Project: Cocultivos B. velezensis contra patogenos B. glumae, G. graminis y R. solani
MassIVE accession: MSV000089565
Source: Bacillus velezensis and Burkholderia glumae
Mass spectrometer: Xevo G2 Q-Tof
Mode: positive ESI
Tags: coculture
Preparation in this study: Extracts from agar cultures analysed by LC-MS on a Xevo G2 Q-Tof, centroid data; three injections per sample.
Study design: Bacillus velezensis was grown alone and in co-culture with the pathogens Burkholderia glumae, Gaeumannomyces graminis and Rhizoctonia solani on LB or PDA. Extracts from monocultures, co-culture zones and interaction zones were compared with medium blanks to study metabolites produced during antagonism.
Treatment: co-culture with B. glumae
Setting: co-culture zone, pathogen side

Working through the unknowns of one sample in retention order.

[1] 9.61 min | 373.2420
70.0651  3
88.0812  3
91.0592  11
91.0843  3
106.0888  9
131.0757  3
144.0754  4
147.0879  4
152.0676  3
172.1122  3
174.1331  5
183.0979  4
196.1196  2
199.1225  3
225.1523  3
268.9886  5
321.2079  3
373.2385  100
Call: Small ions: 70.0651 C4H8N+. Commonly read as 70.0651 (proline immonium), though other structures fit.

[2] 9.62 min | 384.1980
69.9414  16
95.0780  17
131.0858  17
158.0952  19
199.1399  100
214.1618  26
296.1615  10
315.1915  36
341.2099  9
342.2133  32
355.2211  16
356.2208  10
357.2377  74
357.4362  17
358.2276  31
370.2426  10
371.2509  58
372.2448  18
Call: Small ions: 131.0858 C10H11+.

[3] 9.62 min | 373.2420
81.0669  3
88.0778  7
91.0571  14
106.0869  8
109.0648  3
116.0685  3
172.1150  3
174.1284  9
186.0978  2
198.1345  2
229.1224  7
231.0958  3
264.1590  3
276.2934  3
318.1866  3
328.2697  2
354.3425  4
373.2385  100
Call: Small ions: 174.1284 C12H16N+, 106.0869 C4H12NO2+.

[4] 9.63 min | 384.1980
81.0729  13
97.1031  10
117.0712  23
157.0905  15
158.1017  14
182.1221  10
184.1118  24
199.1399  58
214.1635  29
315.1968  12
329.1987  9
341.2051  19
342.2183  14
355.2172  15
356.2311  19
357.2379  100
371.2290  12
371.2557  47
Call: Small ions: 117.0712 C9H9+.

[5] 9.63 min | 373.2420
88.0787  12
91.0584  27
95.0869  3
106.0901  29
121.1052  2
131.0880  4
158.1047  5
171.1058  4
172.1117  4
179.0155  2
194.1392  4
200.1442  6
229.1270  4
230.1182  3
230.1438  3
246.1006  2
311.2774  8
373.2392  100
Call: Small ions: 95.0869 C7H11+.

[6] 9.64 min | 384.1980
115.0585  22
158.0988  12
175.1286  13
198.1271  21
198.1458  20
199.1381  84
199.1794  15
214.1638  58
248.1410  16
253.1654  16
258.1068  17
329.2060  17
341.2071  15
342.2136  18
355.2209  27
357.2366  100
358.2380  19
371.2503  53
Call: Not annotated.

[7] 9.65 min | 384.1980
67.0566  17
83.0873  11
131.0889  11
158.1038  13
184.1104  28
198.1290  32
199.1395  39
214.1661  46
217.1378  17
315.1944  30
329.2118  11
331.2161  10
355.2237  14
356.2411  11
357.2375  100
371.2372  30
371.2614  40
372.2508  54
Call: Unknown.

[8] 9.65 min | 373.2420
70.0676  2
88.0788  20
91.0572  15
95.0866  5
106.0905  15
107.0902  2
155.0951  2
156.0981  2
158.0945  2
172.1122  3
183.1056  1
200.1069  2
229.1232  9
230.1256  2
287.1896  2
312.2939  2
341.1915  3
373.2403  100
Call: Small ions: 95.0866 C7H11+.

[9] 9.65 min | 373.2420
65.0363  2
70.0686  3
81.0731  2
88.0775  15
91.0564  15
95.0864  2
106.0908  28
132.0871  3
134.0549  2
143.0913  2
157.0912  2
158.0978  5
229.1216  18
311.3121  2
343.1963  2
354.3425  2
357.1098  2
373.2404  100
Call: Small ions: 158.0978 C11H12N+, 95.0864 C7H11+.

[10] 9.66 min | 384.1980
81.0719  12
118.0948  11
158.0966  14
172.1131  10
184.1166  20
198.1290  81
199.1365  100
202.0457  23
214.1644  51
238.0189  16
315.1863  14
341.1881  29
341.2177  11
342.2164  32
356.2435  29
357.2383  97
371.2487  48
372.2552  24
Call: Small ions: 172.1131 C12H14N+.

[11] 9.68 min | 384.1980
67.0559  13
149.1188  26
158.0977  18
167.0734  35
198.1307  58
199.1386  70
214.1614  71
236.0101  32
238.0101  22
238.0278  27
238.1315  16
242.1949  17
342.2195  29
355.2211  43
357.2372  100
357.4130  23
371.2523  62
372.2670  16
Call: Small ions: 158.0977 C11H12N+, 149.1188 C7H17O3+.

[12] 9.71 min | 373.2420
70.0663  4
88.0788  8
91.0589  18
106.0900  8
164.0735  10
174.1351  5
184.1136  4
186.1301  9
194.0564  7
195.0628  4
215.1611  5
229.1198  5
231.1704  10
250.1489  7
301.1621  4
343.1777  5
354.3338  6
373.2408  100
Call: Small ions: 70.0663 C4H8N+. Commonly read as 70.0663 (proline immonium), though other structures fit.

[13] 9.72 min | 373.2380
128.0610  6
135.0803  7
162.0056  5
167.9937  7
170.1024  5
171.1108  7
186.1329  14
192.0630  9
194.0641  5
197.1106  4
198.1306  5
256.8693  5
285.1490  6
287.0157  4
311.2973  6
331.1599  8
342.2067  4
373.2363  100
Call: Best ion formula, uncertain: C21H34NaO4+. A better scan would help confirm this.

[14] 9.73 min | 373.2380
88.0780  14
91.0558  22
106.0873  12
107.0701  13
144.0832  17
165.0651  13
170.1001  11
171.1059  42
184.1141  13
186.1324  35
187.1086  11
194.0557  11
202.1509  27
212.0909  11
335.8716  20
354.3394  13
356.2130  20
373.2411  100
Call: Small ions: 106.0873 C4H12NO2+.

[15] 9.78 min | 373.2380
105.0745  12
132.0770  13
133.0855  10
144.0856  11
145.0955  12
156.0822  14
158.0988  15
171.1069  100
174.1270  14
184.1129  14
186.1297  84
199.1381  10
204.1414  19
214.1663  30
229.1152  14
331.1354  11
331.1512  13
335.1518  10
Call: Best ion formula, uncertain: C21H34NaO4+. A better scan would help confirm this. Some main peaks are unassigned, so the spectrum may be mixed.

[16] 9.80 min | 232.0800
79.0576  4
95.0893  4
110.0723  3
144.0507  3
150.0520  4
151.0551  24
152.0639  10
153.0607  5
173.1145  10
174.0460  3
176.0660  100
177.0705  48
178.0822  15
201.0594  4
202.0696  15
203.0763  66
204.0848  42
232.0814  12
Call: Precursor loses CO to 204.0848, CH2O to 202.0696.

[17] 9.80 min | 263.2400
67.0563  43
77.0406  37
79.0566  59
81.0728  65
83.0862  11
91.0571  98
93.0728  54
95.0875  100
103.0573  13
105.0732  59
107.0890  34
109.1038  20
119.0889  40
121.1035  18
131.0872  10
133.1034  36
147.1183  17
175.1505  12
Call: Small ions: 147.1183 C11H15+.

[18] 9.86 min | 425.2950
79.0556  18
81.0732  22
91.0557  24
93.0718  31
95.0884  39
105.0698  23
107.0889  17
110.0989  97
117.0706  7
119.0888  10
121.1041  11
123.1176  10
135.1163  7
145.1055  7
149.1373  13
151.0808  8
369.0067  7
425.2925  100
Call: Small ions: 123.1176 C9H15+, 117.0706 C9H9+, 105.0698 C8H9+.

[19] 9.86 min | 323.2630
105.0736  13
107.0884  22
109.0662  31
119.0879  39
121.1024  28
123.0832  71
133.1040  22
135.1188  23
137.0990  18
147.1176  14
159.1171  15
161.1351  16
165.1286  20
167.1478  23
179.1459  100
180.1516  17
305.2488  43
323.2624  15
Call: Best ion formula, uncertain: C20H35O3+. Some main peaks are unassigned, so the spectrum may be mixed.

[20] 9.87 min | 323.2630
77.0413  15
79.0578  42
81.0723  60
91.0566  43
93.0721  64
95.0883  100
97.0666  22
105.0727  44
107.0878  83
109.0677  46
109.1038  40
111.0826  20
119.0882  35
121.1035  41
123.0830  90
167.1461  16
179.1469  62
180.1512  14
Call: Best ion formula, uncertain: C20H35O3+. Some main peaks are unassigned, so the spectrum may be mixed.

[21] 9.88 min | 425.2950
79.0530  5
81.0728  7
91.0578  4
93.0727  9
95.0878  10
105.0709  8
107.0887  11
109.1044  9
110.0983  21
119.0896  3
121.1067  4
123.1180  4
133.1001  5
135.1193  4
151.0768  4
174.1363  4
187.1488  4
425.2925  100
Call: Small ions: 151.0768 C9H11O2+, 123.1180 C9H15+, 105.0709 C8H9+.

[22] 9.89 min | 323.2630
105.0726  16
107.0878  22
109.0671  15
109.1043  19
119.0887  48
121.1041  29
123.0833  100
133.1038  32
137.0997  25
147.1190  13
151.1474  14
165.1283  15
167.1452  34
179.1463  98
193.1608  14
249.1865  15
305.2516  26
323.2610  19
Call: Best ion formula, uncertain: C20H35O3+. Some main peaks are unassigned, so the spectrum may be mixed.

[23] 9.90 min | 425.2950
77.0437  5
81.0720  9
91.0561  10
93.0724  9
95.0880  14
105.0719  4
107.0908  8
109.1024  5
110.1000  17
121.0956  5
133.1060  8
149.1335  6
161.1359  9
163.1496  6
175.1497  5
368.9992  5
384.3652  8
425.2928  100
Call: Small ions: 163.1496 C12H19+, 149.1335 C11H17+, 109.1024 C8H13+.

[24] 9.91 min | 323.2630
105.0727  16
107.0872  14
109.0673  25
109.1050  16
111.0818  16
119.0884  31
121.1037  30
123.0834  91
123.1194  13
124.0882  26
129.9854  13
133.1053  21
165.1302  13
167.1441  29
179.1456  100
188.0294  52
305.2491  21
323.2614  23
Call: Best ion formula, uncertain: C20H35O3+. Some main peaks are unassigned, so the spectrum may be mixed.

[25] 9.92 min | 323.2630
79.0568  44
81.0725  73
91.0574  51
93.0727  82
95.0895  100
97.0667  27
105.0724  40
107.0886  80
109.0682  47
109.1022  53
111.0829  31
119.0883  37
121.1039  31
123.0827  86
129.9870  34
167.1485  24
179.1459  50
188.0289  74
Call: Small ions: 109.1022 C8H13+.
